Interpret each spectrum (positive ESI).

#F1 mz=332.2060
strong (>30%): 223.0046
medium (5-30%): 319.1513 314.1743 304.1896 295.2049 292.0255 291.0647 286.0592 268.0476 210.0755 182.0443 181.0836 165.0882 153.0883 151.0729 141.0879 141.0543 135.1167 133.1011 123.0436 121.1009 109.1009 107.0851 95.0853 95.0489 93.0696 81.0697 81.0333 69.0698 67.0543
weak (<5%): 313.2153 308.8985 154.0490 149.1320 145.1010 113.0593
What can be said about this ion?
Best ion formula, uncertain: C16H30NO6+. This scan alone may not settle the call. tR 2.3 min.

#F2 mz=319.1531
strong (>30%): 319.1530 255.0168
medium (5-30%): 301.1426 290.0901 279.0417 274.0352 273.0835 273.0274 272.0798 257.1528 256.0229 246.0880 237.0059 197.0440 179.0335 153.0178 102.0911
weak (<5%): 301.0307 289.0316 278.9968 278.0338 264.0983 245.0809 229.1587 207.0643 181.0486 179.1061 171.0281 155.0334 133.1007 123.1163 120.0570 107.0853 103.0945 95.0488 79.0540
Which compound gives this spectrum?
Likely formula C18H22O5 ([M+H]+, ion C18H23O5+). tR 2.0 min.

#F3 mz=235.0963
strong (>30%): 235.0942 [precursor] 217.0849 [C13H13O3+ (H2O lost)] 190.0853 189.0907 [C12H13O2+ (CH2O2 lost)] 188.0701 175.0750 [C11H11O2+ (C2H4O2 lost)]
medium (5-30%): 218.0894 217.0493 207.0645 [C11H11O4+ (C2H4 lost)] 193.0486 [C10H9O4+ (C3H6 lost)] 191.0890 191.0696 [C11H11O3+ (C2H4O lost)] 189.0735 185.0594 [C12H9O2+ (CH6O2 lost)] 179.1068 [C11H15O2+ (C2O2 lost)] 174.0678 162.0903 162.0546 161.0955 [C11H13O+ (C2H2O3 lost)] 160.0752 134.0961 119.0852 [C9H11+ (C4H4O4 lost)] 95.0852 [C7H11+ (C6H4O4 lost)] 85.0283 [C4H5O2+ (C9H10O2 lost)] 81.0699 [C6H9+ (C7H6O4 lost)]
weak (<5%): 217.1582 211.9398 193.9295 189.1631 161.0592 [C10H9O2+ (C3H6O2 lost)] 151.0386 [C8H7O3+ (C5H8O lost)] 133.1009 [C10H13+ (C3H2O4 lost)] 121.1008 [C9H13+ (C4H2O4 lost)] 105.0698 [C8H9+ (C5H6O4 lost)] 67.0541 [C5H7+ (C8H8O4 lost)] 57.0700 [C4H9+ (C9H6O4 lost)]
What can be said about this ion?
Likely formula C13H14O4 ([M+H]+, ion C13H15O4+). Estimated probability 0.90. tR 2.1 min.

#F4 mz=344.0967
strong (>30%): 155.0335 [C7H7O4+ (C7H11NO5 lost)] 137.0231 [C7H5O3+] 109.0283 [C6H5O2+] 81.0334 [C5H5O+]
medium (5-30%): 344.0956 [precursor] 321.0264 303.9895 303.0152 298.9844 275.0194 256.9737 238.9631 173.0435 [C7H9O5+ (C7H9NO4 lost)] 163.1115 [C11H15O+ (C3H3NO8 lost)] 127.0388 [C6H7O3+] 99.0440 [C5H7O2+] 85.0283 [C4H5O2+]
weak (<5%): 321.9995 280.9720 255.0173 235.0594 156.0373 147.1164 145.1009 [C11H13+ (C3H5NO9 lost)] 135.1166 131.0490 113.0229 109.1012 [C8H13+] 107.0856 105.0696 95.0488 93.0335 89.0593 81.0697 71.0494 53.0388
What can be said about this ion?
Likely formula C14H14O9 ([M+NH4]+, ion C14H18NO9+). Estimated probability 0.80. tR 2.1 min.

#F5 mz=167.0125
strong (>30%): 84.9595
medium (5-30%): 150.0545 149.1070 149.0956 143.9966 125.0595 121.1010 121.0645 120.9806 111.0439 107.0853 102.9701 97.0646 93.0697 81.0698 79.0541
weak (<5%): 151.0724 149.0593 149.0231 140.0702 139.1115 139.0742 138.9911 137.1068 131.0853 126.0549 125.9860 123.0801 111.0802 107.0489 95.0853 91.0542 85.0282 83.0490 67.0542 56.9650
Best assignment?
Likely calcium adduct ion: CaC5H7N2O2+. This scan alone may not settle the call. Estimated probability 0.86. tR 2.2 min.

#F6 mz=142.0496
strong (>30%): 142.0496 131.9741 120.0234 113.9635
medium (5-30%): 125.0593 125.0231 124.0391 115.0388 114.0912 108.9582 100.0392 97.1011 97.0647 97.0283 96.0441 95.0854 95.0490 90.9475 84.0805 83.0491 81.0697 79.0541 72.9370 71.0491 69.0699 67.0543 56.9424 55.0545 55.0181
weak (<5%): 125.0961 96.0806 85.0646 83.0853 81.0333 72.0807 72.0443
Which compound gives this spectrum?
The ion is C6H8NO3+. This scan alone may not settle the call. tR 2.1 min.

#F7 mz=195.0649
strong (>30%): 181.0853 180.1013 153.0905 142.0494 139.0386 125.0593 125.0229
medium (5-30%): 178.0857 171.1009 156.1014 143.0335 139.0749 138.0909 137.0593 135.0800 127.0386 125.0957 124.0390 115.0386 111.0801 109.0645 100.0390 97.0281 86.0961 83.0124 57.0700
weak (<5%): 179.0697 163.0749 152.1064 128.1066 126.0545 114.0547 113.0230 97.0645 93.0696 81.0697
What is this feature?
Likely formula C10H10O4 ([M+H]+, ion C10H11O4+). Much of the strong signal is not assigned to this ion. tR 2.1 min.

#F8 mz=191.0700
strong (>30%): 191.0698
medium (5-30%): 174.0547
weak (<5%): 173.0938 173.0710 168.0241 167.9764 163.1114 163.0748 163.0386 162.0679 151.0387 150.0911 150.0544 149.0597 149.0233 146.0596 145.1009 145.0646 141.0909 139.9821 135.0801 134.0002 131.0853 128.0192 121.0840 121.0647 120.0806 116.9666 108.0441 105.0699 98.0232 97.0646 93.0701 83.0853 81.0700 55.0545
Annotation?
Likely calcium adduct ion: CaC5H15N2O3+. Estimated probability 0.55. tR 2.3 min.

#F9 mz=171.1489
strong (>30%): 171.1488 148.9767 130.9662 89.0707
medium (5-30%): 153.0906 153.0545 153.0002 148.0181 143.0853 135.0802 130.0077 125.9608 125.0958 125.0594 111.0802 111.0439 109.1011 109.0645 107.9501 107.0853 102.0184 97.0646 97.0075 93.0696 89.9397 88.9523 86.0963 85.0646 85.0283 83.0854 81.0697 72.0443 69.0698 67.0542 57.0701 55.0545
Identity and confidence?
Best ion formula, uncertain: C9H19N2O+. Much of the strong signal is not assigned to this ion. tR 2.3 min.

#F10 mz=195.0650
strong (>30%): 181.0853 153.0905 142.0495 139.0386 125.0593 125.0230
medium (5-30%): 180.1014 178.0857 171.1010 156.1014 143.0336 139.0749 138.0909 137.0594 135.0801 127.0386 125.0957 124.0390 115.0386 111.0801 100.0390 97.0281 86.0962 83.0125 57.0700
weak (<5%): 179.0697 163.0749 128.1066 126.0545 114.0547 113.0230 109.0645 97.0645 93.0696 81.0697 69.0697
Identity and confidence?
Likely formula C10H10O4 ([M+H]+, ion C10H11O4+). Much of the strong signal is not assigned to this ion. tR 2.3 min.

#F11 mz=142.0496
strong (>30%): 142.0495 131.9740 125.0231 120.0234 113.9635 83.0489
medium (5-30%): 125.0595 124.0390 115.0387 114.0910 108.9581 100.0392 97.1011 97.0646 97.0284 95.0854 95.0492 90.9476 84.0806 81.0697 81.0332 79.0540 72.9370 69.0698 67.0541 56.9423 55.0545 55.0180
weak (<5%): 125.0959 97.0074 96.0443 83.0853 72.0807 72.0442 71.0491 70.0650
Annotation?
The ion is C6H8NO3+. This scan alone may not settle the call. tR 2.3 min.

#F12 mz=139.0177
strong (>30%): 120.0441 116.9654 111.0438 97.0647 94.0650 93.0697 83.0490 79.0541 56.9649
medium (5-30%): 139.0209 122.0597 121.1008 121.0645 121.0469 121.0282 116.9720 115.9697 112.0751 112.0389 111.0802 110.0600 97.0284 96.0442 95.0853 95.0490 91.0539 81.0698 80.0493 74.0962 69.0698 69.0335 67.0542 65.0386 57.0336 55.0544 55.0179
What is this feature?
By mass alone: 65.0386 C5H5+, 57.0336 C3H5O+, 55.0544 C4H7+. Formula: undetermined. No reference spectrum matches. tR 2.3 min.

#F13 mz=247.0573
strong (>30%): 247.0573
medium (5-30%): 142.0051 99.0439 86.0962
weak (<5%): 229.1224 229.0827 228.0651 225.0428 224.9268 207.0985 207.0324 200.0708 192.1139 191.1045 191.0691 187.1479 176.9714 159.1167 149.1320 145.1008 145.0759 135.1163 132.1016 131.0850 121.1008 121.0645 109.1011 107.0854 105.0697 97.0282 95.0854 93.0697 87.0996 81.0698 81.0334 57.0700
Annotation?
By mass alone: 121.0645 C8H9O+, 107.0854 C8H11+, 105.0697 C8H9+, 99.0439 C5H7O2+, 97.0282 C5H5O2+, 95.0854 C7H11+, 93.0697 C7H9+, 86.0962 C5H12N+, 81.0698 C6H9+, 81.0334 C5H5O+, 57.0700 C4H9+. Formula: undetermined. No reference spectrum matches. tR 2.1 min.

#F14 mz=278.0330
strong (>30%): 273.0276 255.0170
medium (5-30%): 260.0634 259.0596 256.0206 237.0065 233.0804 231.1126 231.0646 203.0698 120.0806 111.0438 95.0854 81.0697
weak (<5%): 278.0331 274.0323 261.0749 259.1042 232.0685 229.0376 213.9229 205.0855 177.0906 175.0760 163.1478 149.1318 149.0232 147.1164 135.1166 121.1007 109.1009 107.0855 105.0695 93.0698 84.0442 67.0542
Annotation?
By mass alone: 120.0806 C8H10N+, 111.0438 C6H7O2+, 95.0854 C7H11+, 81.0697 C6H9+. Formula: undetermined. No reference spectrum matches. tR 2.1 min.

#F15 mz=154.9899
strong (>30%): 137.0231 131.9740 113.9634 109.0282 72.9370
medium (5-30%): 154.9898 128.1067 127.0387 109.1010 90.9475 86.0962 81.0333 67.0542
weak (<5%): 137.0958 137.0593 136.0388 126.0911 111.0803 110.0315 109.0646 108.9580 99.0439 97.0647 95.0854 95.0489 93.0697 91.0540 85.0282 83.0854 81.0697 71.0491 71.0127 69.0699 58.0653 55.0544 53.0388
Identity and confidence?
Likely iron adduct ion: FeC4H7N2O+. Estimated probability 0.93. tR 2.2 min.

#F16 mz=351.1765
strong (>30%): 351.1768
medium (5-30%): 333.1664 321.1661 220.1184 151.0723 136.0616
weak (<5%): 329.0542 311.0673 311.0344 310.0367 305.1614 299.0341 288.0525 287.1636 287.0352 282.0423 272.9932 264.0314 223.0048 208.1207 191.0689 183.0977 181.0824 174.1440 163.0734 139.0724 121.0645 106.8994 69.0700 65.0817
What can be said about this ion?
The ion is C17H28NaO6+. This ion alone may not settle the call. tR 2.1 min.

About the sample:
Organism or sample type: Alternaria
Acquired on: Q Exactive
Run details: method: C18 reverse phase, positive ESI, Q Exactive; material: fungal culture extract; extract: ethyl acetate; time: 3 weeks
Dataset: Chemical and Genetic Fungal Diversity
Repository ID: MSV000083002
